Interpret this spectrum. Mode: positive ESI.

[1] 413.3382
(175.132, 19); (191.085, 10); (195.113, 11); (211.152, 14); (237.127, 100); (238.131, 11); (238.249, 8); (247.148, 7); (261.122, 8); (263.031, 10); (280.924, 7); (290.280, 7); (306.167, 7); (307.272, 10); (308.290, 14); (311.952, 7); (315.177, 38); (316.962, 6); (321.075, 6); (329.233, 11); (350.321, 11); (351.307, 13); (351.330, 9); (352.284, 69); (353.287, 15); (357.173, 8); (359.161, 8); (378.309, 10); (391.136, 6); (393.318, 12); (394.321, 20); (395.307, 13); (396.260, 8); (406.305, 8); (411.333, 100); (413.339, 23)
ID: Tentative composition C23H45N2O4+. A better scan would help confirm this. Some main peaks are unassigned, so the spectrum may be mixed. Observed at 6.0 min.

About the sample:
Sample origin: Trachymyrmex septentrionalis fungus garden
Instrument: maXis
Material: fungus garden
Method: C18 reversed phase, ESI, maXis Q-TOF
Extract: dichloromethane/methanol
Title: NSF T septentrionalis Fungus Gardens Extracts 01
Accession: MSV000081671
